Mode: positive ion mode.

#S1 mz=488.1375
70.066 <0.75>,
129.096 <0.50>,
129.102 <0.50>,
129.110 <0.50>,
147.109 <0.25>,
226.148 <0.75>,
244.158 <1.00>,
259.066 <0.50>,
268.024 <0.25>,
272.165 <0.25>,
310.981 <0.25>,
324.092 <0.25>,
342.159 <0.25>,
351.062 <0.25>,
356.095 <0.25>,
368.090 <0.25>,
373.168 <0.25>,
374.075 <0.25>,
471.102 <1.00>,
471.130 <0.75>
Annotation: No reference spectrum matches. No formula scored well. Precursor loses C5H8O4 to 356.095. Small ions: 70.066 C4H8N+. Commonly read as 70.066 (proline immonium), though other structures fit. It comes off at 7.2 min.

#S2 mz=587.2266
158.082 <0.50> (C7H12NO3+),
180.092 <0.50>,
329.023 <0.50>,
342.016 <1.00> (C5H12NO16+),
343.028 <1.00> (C8H11N2O13+),
422.883 <0.50>,
426.971 <0.50>,
433.210 <0.50> (C20H33O10+),
440.175 <0.50> (C17H30NO12+),
467.161 <0.50> (C15H31O16+),
486.160 <0.50> (C21H28NO12+),
569.209 <1.00>,
569.233 <0.50>
Annotation: Tentative composition C22H39N2O16+. This ion alone may not settle the call. It comes off at 7.2 min.

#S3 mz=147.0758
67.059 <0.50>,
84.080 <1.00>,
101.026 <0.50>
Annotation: Tentative composition C5H11N2O3+. It comes off at 7.3 min.

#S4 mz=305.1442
70.067 <1.00>,
82.063 <0.13>,
84.046 <0.51> (C4H6NO+),
96.040 <0.13>,
97.073 <0.13>,
113.070 <0.51> (C5H9N2O+),
114.048 <0.13>,
115.090 <0.38>,
116.073 <0.13>,
126.056 <0.13>,
128.071 <0.13> (C6H10NO2+),
129.069 <0.13>,
130.043 <0.13>,
151.085 <0.13>,
156.062 <0.25>,
159.066 <0.82>,
159.080 <0.38>,
159.087 <0.13> (C5H11N4O2+),
225.083 <0.25> (C5H13N4O6+),
270.103 <0.25>,
271.081 <0.25>,
271.104 <0.25> (C10H15N4O5+)
Annotation: Likely formula C11H20N4O6 ([M+H]+, ion C11H21N4O6+). Class: Carboxylic acids and derivatives. It comes off at 7.3 min.
Possible structures for C11H20N4O6 [M+H]+ (probability): gamma-glutamylcitrulline, NC(=O)NCCCC(NC(=O)CCC(N)C(=O)O)C(=O)O: 0.35 | NC(=O)NCCCC(N)C(=O)NC(CCC(=O)O)C(=O)O (in silico): 0.05 | none of these: 0.60

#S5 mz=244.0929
70.027 <0.50>,
70.062 <1.00>,
81.045 <0.50> (C4H5N2+),
83.060 <1.00> (C4H7N2+),
84.046 <1.00> (C4H6NO+),
129.099 <0.50>,
135.061 <0.50>,
151.054 <0.50>,
163.058 <0.50>,
181.068 <1.00>
Annotation: Composition C9H14N3O5+; not identified further. This ion alone may not settle the call. It comes off at 7.3 min.

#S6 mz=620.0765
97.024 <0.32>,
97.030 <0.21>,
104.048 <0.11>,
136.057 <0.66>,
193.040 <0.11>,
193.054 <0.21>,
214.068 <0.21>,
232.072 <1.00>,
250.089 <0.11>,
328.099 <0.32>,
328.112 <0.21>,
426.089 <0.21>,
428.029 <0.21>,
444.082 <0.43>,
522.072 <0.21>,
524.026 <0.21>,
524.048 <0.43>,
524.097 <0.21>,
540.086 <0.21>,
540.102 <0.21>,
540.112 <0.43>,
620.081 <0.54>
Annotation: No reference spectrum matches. No formula scored well. Precursor loses HPO3 to 540.112. Small ions: 97.030 C5H5O2+. It comes off at 7.3 min.

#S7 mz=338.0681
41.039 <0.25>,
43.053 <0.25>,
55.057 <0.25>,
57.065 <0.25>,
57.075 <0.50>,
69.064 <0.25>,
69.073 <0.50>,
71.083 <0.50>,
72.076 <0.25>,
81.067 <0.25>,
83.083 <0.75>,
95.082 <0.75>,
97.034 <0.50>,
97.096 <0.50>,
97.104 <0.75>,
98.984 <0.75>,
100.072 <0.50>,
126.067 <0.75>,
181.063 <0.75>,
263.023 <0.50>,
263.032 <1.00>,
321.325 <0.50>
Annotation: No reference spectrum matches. No formula scored well. Small ions: 43.053 C3H7+, 41.039 C3H5+. The spectrum may be mixed. It comes off at 7.3 min.

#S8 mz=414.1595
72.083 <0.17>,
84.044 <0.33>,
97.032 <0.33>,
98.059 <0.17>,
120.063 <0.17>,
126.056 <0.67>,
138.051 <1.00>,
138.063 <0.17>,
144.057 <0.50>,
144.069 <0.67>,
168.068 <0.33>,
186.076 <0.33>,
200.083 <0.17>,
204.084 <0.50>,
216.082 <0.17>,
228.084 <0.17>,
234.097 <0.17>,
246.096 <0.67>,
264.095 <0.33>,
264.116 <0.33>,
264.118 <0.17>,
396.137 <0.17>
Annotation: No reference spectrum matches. No formula scored well. Precursor loses C6H12O6 to 234.097. Small ions: 84.044 C4H6NO+. Commonly read as 84.044 (glutamate or glutamine fragment), though other structures fit. It comes off at 7.3 min.

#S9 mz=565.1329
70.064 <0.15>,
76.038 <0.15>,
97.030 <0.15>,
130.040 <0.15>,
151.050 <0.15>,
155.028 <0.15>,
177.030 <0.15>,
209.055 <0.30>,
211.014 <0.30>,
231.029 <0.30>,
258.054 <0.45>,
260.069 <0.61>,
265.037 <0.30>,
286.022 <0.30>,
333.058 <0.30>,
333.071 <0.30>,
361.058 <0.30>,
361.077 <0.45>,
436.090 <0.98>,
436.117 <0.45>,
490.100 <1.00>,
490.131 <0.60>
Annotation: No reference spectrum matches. No formula scored well. Precursor loses C2H5NO2 to 490.100, C5H7NO3 to 436.090. Small ions: 97.030 C5H5O2+, 76.038 C2H6NO2+, 70.064 C4H8N+. Commonly read as 70.064 (proline immonium), though other structures fit. It comes off at 7.3 min.

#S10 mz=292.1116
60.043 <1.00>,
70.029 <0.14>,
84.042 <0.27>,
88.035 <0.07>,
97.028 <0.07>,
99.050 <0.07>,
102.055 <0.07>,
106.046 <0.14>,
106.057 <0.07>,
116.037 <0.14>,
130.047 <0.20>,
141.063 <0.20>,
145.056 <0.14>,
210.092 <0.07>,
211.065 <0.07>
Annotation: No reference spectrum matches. No formula scored well. Small ions: 102.055 C4H8NO2+, 70.029 C3H4NO+. It comes off at 7.4 min.

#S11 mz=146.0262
58.990 <0.50>,
67.038 <0.50>,
87.045 <1.00> (C4H7O2+)
Annotation: Composition C5H8NO2S+; not identified further. Possibly formed in the source. It comes off at 7.4 min.

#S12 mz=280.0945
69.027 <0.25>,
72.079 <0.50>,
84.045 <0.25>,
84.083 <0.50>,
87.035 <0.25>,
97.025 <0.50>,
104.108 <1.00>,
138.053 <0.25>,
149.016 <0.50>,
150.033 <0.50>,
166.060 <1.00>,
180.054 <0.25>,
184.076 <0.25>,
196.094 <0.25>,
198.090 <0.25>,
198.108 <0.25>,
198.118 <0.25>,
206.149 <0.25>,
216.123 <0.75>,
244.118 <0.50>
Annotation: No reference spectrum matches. No formula scored well. Precursor loses HCl to 244.118. Small ions: 84.045 C4H6NO+, 72.079 C4H10N+. Commonly read as 84.045 (glutamate or glutamine fragment), though other structures fit. It comes off at 7.4 min.

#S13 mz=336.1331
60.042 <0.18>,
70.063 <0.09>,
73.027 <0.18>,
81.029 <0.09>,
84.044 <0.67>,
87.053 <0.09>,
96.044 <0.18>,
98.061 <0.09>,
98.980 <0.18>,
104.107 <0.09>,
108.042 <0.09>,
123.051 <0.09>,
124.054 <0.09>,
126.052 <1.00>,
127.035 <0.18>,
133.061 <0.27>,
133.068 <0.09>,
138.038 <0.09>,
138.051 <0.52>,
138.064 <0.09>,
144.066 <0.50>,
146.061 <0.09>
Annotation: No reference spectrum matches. No formula scored well. Small ions: 144.066 C6H10NO3+, 104.107 C5H14NO+, 84.044 C4H6NO+, 73.027 C3H5O2+. Commonly read as 84.044 (glutamate or glutamine fragment), though other structures fit. It comes off at 7.4 min.

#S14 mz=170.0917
41.036 <0.02>,
41.042 <0.02>,
54.030 <0.02>,
56.048 <0.11>,
66.033 <0.02>,
67.044 <0.05>,
68.049 <0.16> (C4H6N+),
72.082 <0.05> (C4H10N+),
80.043 <0.02>,
81.047 <0.14>,
82.054 <0.02>,
82.063 <0.06>,
83.059 <0.68> (C4H7N2+),
93.041 <0.03>,
95.059 <0.13> (C5H7N2+),
96.067 <0.63>,
97.078 <0.20>,
107.060 <0.03>,
109.076 <0.26> (C6H9N2+),
124.084 <1.00>,
125.075 <0.05>
Annotation: Tentative composition C7H12N3O2+. This spectrum alone may not be enough to confirm it. It comes off at 7.4 min.

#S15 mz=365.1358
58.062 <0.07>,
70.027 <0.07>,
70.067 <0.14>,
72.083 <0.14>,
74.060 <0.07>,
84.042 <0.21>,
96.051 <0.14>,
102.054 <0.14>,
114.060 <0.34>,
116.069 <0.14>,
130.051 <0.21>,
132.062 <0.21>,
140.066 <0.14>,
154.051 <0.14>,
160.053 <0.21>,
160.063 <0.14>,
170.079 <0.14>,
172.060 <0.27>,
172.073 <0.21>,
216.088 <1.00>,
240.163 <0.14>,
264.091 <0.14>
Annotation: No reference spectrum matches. No formula scored well. Small ions: 102.054 C4H8NO2+, 74.060 C3H8NO+. It comes off at 7.4 min.

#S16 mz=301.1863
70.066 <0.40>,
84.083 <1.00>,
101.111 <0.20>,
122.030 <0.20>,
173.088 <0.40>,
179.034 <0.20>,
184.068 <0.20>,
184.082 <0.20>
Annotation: Composition C13H25N4O4+; not identified further. This scan alone may not settle the call. Much of the strong signal is not assigned to this ion. It comes off at 7.4 min.

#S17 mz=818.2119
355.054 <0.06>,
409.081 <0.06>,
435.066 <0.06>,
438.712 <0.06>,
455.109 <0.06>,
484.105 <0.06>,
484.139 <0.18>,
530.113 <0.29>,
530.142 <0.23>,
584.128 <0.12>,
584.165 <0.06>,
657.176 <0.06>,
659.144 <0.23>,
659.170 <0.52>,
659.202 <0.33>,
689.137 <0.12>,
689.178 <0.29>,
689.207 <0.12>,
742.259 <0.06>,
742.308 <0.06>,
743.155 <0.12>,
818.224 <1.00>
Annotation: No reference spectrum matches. No formula scored well. The spectrum may be mixed. It comes off at 7.4 min.

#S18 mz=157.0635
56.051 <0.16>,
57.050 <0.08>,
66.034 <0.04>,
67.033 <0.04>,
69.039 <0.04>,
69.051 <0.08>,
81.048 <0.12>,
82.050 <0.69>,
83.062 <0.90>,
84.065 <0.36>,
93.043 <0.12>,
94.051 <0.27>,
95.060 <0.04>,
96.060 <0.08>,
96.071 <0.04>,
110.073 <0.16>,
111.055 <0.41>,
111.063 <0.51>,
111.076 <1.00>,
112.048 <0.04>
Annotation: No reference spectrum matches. No formula scored well. Small ions: 83.062 C4H7N2+, 56.051 C3H6N+. It comes off at 7.5 min.

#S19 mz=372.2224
46.065 <0.25> (C2H8N+),
70.066 <1.00> (C4H8N+),
71.088 <0.25>,
84.045 <0.25> (C4H6NO+),
84.076 <0.25>,
110.064 <0.25>,
110.074 <0.25>,
130.088 <0.25> (C6H12NO2+),
138.061 <0.25>,
147.113 <0.50> (C6H15N2O2+),
156.077 <0.50> (C6H10N3O2+),
181.097 <0.75> (C9H13N2O2+),
198.164 <0.25>,
208.103 <0.75> (C5H14N5O4+),
208.121 <0.25>,
209.097 <0.25>,
216.979 <0.25>,
226.106 <0.25> (C11H16NO4+),
240.139 <0.25>,
244.140 <0.25> (C9H18N5O3+),
299.079 <0.25>,
355.197 <0.50> (C16H27N4O5+)
Annotation: Tentative composition C16H30N5O5+. The spectrum may be mixed. It comes off at 7.5 min.
Possible structures (probability): PyroGlu-Pro-Lys, NCCCCC(NC(=O)C1CCCN1C(=O)C1CCC(=O)N1)C(=O)O as [M+NH4]+: 0.10 | prolylglutaminyllysine, NCCCCC(NC(=O)C(CCC(N)=O)NC(=O)C1CCCN1)C(=O)O as [M+H]+: 0.09 | none of these: 0.81

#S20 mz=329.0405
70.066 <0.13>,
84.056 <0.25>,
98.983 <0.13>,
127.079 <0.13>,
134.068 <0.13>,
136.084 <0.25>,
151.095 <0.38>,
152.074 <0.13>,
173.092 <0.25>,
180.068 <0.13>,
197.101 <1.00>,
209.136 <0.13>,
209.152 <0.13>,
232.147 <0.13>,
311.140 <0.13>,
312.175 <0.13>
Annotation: Composition C10H14N2NaO7S+; not identified further. This ion alone may not settle the call. The spectrum may be mixed. It comes off at 7.5 min.

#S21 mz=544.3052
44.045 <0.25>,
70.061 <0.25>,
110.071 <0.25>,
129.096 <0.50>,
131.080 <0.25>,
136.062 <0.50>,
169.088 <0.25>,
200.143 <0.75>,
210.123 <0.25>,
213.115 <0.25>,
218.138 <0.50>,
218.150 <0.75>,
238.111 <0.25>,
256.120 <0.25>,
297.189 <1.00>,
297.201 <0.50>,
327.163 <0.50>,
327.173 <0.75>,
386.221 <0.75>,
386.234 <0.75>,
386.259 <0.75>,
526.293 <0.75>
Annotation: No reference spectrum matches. No formula scored well. Precursor loses H2O to 526.293. Small ions: 131.080 C5H11N2O2+. It comes off at 7.5 min.

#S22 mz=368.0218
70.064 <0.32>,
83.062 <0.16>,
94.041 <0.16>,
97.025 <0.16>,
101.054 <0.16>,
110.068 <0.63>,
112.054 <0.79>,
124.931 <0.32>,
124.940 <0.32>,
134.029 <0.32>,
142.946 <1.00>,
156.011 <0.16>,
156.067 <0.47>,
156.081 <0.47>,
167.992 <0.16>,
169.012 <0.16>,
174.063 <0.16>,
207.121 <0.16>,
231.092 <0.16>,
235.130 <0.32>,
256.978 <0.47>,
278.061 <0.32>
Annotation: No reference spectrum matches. No formula scored well. Small ions: 156.081 C11H10N+, 83.062 C4H7N2+, 70.064 C4H8N+. Commonly read as 70.064 (proline immonium), though other structures fit. The spectrum may be mixed. It comes off at 7.5 min.

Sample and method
Sample origin: Homo sapiens
Instrument: ABI Sciex 6600 TripleTOF
Sample metadata: genotype: wild type; material: Cultured cells; strain: PLC/PRF/5 (PLC) hepatocellular carcinoma cell line; chromatography: HILIC; ACQUITY UPLC BEH Amide (100 x 2.1mm,1.7um)
Dataset: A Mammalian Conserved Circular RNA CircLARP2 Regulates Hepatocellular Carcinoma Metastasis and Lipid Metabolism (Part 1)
